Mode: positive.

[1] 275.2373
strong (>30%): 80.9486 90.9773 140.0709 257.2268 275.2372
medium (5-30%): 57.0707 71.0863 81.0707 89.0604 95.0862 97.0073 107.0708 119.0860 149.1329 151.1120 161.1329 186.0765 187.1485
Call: Ion formula C19H31O+; adduct and structure open. Retention 2.1 min. Collision energy 27.5.

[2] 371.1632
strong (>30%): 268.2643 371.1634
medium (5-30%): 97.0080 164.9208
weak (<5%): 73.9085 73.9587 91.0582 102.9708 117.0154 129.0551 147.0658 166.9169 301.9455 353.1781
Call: Low-mass fragments fit 147.0658 C6H11O4+, 129.0551 C6H9O3+. No confident formula. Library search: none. Retention 2.1 min. Collision energy 27.5.

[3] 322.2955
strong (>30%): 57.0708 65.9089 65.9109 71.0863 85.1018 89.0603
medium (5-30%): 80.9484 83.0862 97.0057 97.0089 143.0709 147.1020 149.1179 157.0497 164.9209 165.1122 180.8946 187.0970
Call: Ion C17H40NO4+, likely [M+NH4]+ of C17H36O4; structure open. The spectrum may be mixed. Retention 2.1 min. Collision energy 27.5.
Assigned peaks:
  57.0708 C4H9+
  71.0863 C5H11+
  83.0862 C6H11+
  85.1018 C6H13+
  147.1020 C7H15O3+
  149.1179 C7H17O3+
  165.1122 C7H17O4+
Chance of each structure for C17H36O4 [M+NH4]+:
  2-[2-(2-undecoxyethoxy)ethoxy]ethanol, CCCCCCCCCCCOCCOCCOCCO (0.23)
  2-[2-[2-(4-methyldecoxy)ethoxy]ethoxy]ethanol, CCCCCCC(C)CCCOCCOCCOCCO (0.09)
  2-[2-[2-(8-methyldecoxy)ethoxy]ethoxy]ethanol, CCC(C)CCCCCCCOCCOCCOCCO (0.05)
  2-[2-[2-(3-methyldecoxy)ethoxy]ethoxy]ethanol, CCCCCCCC(C)CCOCCOCCOCCO (0.04)
  something else (0.59)

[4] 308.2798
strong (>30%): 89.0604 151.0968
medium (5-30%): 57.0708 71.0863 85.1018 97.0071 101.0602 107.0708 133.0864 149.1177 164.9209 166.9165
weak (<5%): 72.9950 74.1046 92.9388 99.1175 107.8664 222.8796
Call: [M+NH4]+ of C16H34O4; a weak lead is 2-[2-(2-decoxyethoxy)ethoxy]ethanol, CCCCCCCCCCOCCOCCOCCO or something close to it. Retention 2.1 min. Collision energy 27.5.
Assigned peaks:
  57.0708 C4H9+
  71.0863 C5H11+
  85.1018 C6H13+
  99.1175 C7H15+
  101.0602 C5H9O2+
  107.0708 C4H11O3+
  149.1177 C7H17O3+
  151.0968 C6H15O4+
Chance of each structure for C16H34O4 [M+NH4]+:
  2-[2-(2-decoxyethoxy)ethoxy]ethanol, CCCCCCCCCCOCCOCCOCCO (0.39)
  2-[2-(2-decan-2-yloxyethoxy)ethoxy]ethanol, CCCCCCCCC(C)OCCOCCOCCO (0.18)
  something else (0.43)

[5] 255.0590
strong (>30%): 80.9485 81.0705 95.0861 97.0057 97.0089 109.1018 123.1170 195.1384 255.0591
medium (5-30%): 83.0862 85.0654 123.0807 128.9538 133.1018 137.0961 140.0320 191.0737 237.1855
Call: No confident formula. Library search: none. The spectrum may be mixed. Retention 2.1 min. Collision energy 27.5.

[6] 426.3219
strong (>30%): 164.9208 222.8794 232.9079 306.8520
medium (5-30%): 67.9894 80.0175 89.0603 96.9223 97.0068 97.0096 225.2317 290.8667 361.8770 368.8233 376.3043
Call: Ion formula probably C24H44NO5+. Another ion of the same compound would help confirm this. Much of the strong signal is not assigned to this ion. Retention 2.1 min. Collision energy 27.5.

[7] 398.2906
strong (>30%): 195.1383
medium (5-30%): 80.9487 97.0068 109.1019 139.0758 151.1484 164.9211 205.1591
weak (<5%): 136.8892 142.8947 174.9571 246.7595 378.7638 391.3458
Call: Ion formula C22H40NO5+; adduct and structure open. This scan alone may not settle the call. Retention 2.1 min. Collision energy 27.5.
Assigned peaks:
  109.1019 C8H13+
  139.0758 C8H11O2+
  151.1484 C11H19+
  195.1383 C12H19O2+
  205.1591 C14H21O+

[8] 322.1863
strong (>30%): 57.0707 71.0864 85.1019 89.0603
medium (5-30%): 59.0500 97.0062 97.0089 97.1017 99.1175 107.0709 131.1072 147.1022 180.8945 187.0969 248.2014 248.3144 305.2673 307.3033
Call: Ion formula probably C14H28NO7+. The spectrum may be mixed. Retention 2.2 min. Collision energy 27.5.
Assigned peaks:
  57.0707 C4H9+
  59.0500 C3H7O+
  71.0864 C5H11+
  85.1019 C6H13+
  89.0603 C4H9O2+
  97.1017 C7H13+
  99.1175 C7H15+
  107.0709 C4H11O3+
  131.1072 C7H15O2+
  147.1022 C7H15O3+
  187.0969 C9H15O4+

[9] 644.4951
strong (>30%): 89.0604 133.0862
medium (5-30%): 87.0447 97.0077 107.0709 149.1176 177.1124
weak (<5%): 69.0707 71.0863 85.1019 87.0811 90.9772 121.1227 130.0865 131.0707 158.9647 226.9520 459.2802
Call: Ion C32H70NO11+, likely [M+NH4]+ of C32H66O11; structure open. Retention 2.1 min. Collision energy 27.5.
Assigned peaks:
  71.0863 C5H11+
  87.0447 C4H7O2+
  89.0604 C4H9O2+
  107.0709 C4H11O3+
  133.0862 C6H13O3+
  149.1176 C7H17O3+
  177.1124 C8H17O4+
Chance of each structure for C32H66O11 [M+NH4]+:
  CCCCCCCCCCCCOCCOCCOCCOCCOCCOCCOCCOCCOCCOCCO (0.37)
  CC(C)CC(C)CC(CC(C)C)OCCOCCOCCOCCOCCOCCOCCOCCOCCOCCO (0.06)
  CCCCCCCCCCC(C)OCCOCCOCCOCCOCCOCCOCCOCCOCCOCCO (in silico) (0.04)
  something else (0.53)

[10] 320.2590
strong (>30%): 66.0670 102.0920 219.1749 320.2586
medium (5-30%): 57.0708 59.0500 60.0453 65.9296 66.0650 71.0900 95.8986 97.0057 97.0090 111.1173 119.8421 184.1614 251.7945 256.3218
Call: Low-mass fragments fit 111.1173 C8H15+, 102.0920 C5H12NO+. No confident formula. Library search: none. Retention 2.0 min. Collision energy 27.5.

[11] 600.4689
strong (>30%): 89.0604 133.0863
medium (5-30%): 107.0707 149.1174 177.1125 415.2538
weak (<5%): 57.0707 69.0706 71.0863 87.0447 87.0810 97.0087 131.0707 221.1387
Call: [M+NH4]+ of C30H62O10; probably Polidocanol, CCCCCCCCCCCCOCCOCCOCCOCCOCCOCCOCCOCCOCCO or a near isomer. Retention 2.1 min. Collision energy 27.5.
Assigned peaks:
  89.0604 C4H9O2+
  107.0707 C4H11O3+
  133.0863 C6H13O3+
  149.1174 C7H17O3+
  177.1125 C8H17O4+
  415.2538 C18H39O10+
Chance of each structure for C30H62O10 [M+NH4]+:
  Polidocanol, CCCCCCCCCCCCOCCOCCOCCOCCOCCOCCOCCOCCOCCO (0.85)
  something else (0.15)

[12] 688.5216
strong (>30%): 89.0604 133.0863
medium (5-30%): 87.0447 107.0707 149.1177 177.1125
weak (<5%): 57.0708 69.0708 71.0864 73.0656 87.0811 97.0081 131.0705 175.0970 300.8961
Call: Ion C34H74NO12+, likely [M+NH4]+ of C34H70O12; structure open. Retention 2.0 min. Collision energy 27.5.
Assigned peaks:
  87.0447 C4H7O2+
  89.0604 C4H9O2+
  107.0707 C4H11O3+
  131.0705 C6H11O3+
  133.0863 C6H13O3+
  149.1177 C7H17O3+
  177.1125 C8H17O4+
Chance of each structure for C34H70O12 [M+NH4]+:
  CCCCCCCCCCCCOCCOCCOCCOCCOCCOCCOCCOCCOCCOCCOCCO (0.36)
  CCCCCCCCCCC(C)OCCOCCOCCOCCOCCOCCOCCOCCOCCOCCOCCO (in silico) (0.04)
  something else (0.60)

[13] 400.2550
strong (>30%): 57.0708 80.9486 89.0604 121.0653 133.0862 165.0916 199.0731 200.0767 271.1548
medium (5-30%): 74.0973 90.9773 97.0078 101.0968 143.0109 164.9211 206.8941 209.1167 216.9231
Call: Ion formula C18H40O7P+; adduct and structure open. The selected precursor is its M+1 isotope peak. Retention 2.0 min. Collision energy 27.5.

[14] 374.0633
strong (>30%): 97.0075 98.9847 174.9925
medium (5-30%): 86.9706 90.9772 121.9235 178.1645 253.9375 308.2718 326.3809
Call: Likely inorganic or metal-containing ion. This scan alone may not settle the call. Retention 2.1 min. Collision energy 27.5.

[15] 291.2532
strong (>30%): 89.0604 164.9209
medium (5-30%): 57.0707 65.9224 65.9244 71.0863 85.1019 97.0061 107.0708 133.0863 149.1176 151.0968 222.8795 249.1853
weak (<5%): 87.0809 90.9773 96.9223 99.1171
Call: Ion formula C16H35O4+; adduct and structure open. Much of the strong signal is not assigned to this ion. The spectrum may be mixed. Retention 2.1 min. Collision energy 27.5.

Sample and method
Source: Homo sapiens
Mass spectrometer: Thermo Q Exactive Orbitrap
Preparation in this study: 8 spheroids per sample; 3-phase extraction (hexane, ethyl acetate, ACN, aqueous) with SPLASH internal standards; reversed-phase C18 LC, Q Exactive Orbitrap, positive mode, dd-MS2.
Strain: TERT-hWA
Method: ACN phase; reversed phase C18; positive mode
Material: Adipocyte spheroids
Treatment: adipogenic differentiation cocktail
Extract: ACN phase
Time: day 12
Dataset: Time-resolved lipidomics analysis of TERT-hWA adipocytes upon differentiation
